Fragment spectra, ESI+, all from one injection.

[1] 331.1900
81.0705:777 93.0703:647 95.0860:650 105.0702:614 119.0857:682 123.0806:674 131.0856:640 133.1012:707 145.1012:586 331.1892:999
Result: The ion is C20H27O4+. This scan alone may not settle the call. Retention 9.9 min.
Peak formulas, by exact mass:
81.0705 C6H9+
93.0703 C7H9+
95.0860 C7H11+
105.0702 C8H9+
119.0857 C9H11+
331.1892 precursor

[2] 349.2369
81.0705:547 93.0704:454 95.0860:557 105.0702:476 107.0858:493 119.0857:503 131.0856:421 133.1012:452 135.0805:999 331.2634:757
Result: C21H33O4+; most likely C21H32O4 as [M+H]+. No structure assigned. Retention 9.9 min.
Peak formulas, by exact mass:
81.0705 C6H9+
93.0704 C7H9+
95.0860 C7H11+
105.0702 C8H9+
107.0858 C8H11+
119.0857 C9H11+

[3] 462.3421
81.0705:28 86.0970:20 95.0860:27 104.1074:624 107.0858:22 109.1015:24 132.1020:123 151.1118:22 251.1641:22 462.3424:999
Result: Tentatively LDGCC 14:0, CCCCCCCCCCCCCC(=O)OCC(O)COC(OCC[N+](C)(C)C)C(=O)[O-] or a related isomer (C24H47NO7, [M+H]+). Retention 9.9 min.
Ranked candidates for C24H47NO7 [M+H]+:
LDGCC 14:0, CCCCCCCCCCCCCC(=O)OCC(O)COC(OCC[N+](C)(C)C)C(=O)[O-], p=43%
none of these, p=57%
Peak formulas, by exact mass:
81.0705 C6H9+
95.0860 C7H11+
104.1074 C5H14NO+
132.1020 C6H14NO2+
462.3424 precursor

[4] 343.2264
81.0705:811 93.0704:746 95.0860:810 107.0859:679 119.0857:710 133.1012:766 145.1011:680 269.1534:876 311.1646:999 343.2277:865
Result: The ion is C22H31O3+. Retention 10.0 min.
Peak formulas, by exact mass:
81.0705 C6H9+
93.0704 C7H9+
95.0860 C7H11+
107.0859 C8H11+
119.0857 C9H11+
269.1534 C18H21O2+
343.2277 precursor

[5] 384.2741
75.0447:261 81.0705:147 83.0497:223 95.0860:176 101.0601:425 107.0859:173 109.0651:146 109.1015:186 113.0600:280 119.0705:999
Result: C21H38NO5+; most likely C21H34O5 as [M+NH4]+. No structure assigned. Retention 10.0 min.
Peak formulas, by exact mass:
75.0447 C3H7O2+
81.0705 C6H9+
83.0497 C5H7O+
95.0860 C7H11+
101.0601 C5H9O2+
107.0859 C8H11+
109.0651 C7H9O+
109.1015 C8H13+
113.0600 C6H9O2+
119.0705 C5H11O3+

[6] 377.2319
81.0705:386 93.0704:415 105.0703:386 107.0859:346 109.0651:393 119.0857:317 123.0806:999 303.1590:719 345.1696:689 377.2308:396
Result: C22H33O5+; most likely C22H32O5 as [M+H]+. No structure assigned. Retention 9.8 min.
Peak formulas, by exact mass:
81.0705 C6H9+
93.0704 C7H9+
105.0703 C8H9+
107.0859 C8H11+
109.0651 C7H9O+
119.0857 C9H11+
303.1590 C18H23O4+
377.2308 precursor

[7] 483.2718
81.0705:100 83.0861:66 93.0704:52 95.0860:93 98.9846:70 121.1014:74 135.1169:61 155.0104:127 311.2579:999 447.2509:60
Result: C22H44O9P+; most likely C22H43O9P as [M+H]+. No structure assigned. Likely class: Glycerophospholipids. Retention 9.8 min.
Peak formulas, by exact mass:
81.0705 C6H9+
83.0861 C6H11+
93.0704 C7H9+
95.0860 C7H11+
98.9846 H4O4P+
135.1169 C10H15+
155.0104 C3H8O5P+
311.2579 C19H35O3+
447.2509 C22H40O7P+

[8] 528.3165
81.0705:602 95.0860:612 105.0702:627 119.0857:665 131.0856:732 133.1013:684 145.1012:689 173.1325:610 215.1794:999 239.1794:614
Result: Tentative composition C27H46NO9+. Retention 9.7 min.
Peak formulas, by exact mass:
81.0705 C6H9+
95.0860 C7H11+
105.0702 C8H9+
119.0857 C9H11+
173.1325 C13H17+
215.1794 C16H23+
239.1794 C18H23+

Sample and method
Source given for the study: environmental samples
Mass spectrometer: Q Exactive
Material: seawater dissolved organic matter
Method: IODA acquisition, positive mode
Dataset: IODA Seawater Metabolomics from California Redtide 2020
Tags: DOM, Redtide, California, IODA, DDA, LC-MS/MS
